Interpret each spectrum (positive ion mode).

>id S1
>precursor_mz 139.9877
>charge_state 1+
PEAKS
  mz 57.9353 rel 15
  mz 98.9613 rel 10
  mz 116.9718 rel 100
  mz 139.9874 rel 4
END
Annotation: Reads as inorganic or metal-containing ion. Estimated probability 0.80. Eluted at 9.5 min.

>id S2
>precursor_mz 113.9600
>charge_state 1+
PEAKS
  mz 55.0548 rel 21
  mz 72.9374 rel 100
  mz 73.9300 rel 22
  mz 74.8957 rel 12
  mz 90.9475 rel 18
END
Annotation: Reads as inorganic or metal-containing ion. Estimated probability 0.80. Eluted at 9.4 min.

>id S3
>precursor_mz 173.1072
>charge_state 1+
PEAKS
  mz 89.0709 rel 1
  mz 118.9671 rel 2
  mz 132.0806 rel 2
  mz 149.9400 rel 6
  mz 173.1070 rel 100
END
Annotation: Best ion formula, uncertain: C11H13N2+. This scan alone may not settle the call. Eluted at 9.5 min.

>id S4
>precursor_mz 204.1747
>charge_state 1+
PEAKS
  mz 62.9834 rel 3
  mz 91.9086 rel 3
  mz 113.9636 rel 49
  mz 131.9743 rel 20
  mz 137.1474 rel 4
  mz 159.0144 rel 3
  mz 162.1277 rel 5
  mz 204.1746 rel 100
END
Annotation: Best ion formula, uncertain: C14H22N+. This scan alone may not settle the call. Eluted at 9.5 min.

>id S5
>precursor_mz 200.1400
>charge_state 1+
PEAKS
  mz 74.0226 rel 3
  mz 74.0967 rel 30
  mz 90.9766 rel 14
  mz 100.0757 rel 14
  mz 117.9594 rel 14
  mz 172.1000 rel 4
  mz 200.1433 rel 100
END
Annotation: Fragments with one fitting formula: 100.0757 C5H10NO+, 74.0967 C4H12N+. Eluted at 9.3 min.

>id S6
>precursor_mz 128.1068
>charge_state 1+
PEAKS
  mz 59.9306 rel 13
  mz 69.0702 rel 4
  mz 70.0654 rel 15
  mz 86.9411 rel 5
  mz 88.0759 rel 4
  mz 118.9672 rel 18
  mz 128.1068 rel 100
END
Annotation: The ion is C7H14NO+. Eluted at 9.6 min.

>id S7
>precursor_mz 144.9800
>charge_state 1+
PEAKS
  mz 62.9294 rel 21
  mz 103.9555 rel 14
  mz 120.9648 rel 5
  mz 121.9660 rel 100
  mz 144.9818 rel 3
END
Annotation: Reads as inorganic or metal-containing ion. This scan alone may not settle the call. Estimated probability 0.78. Eluted at 9.6 min.

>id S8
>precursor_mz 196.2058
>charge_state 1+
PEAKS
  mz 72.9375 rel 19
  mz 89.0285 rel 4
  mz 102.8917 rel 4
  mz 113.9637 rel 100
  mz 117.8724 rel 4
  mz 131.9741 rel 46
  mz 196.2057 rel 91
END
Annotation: Reads as inorganic or metal-containing ion. Estimated probability 0.80. Eluted at 9.4 min.

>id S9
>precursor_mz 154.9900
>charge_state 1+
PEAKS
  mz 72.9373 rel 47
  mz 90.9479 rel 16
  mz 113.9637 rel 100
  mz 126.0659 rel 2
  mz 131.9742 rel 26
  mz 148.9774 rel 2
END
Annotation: Reads as inorganic or metal-containing ion. Estimated probability 0.80. Eluted at 9.3 min.

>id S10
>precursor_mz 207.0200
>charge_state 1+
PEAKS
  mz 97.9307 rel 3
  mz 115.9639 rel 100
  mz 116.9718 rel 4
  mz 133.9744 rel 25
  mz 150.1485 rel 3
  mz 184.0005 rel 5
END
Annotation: Reads as inorganic or metal-containing ion. This scan alone may not settle the call. Estimated probability 0.78. Eluted at 9.6 min.

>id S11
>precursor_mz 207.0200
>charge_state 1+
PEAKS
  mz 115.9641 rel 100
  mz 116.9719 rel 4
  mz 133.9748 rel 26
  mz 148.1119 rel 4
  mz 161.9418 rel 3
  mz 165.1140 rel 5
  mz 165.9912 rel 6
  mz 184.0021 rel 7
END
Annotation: Reads as inorganic or metal-containing ion. This scan alone may not settle the call. Estimated probability 0.78. Eluted at 9.4 min.

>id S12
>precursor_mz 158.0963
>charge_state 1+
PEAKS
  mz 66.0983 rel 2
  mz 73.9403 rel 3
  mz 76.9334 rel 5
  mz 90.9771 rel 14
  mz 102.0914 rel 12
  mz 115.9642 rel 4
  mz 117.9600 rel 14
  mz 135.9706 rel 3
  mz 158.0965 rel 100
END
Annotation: Reads as inorganic or metal-containing ion. This scan alone may not settle the call. Estimated probability 0.76. Eluted at 9.5 min.

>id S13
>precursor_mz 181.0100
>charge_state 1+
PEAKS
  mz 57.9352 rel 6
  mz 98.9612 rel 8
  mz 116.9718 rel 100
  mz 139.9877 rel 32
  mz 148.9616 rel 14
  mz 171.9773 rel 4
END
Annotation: Reads as inorganic or metal-containing ion. Estimated probability 0.80. Eluted at 9.6 min.

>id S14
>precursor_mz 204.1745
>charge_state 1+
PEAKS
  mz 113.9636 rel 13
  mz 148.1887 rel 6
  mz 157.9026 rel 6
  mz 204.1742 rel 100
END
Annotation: Best ion formula, uncertain: C14H22N+. Eluted at 9.7 min.

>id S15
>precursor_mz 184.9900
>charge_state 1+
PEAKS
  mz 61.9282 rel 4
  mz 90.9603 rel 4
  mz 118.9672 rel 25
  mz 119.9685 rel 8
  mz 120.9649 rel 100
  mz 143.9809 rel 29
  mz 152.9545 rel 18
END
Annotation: Reads as inorganic or metal-containing ion. Estimated probability 0.80. Eluted at 9.5 min.

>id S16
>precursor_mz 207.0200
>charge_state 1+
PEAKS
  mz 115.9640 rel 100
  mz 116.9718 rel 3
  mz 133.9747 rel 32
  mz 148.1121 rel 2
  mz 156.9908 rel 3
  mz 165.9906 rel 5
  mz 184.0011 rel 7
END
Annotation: Reads as inorganic or metal-containing ion. This scan alone may not settle the call. Estimated probability 0.78. Eluted at 9.7 min.

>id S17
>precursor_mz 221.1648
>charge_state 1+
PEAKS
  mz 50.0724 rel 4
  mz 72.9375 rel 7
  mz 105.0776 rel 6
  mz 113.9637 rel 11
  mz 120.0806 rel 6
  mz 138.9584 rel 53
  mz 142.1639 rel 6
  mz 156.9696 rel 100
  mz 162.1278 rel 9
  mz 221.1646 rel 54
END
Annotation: Reads as inorganic or metal-containing ion. Estimated probability 0.80. Eluted at 9.3 min.

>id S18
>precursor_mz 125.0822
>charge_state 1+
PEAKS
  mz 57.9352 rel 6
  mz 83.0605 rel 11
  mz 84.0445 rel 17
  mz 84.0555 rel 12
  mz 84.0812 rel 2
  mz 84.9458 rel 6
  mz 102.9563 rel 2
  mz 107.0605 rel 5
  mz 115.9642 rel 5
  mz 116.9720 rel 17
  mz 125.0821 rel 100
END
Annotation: Best ion formula, uncertain: C5H9N4+. Eluted at 9.3 min.

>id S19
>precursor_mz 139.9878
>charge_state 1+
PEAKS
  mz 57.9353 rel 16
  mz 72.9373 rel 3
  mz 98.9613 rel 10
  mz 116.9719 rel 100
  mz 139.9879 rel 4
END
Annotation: Reads as inorganic or metal-containing ion. This scan alone may not settle the call. Estimated probability 0.78. Eluted at 9.3 min.

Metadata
Sample origin: Rattus
Instrument: Q Exactive
Preparation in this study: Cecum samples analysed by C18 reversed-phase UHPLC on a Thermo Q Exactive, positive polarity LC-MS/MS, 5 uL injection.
Material: cecum
Method: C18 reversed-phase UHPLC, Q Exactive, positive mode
Title: SEED - Rat Cecum
Keywords: SEED, CMI, rat, cecum
MassIVE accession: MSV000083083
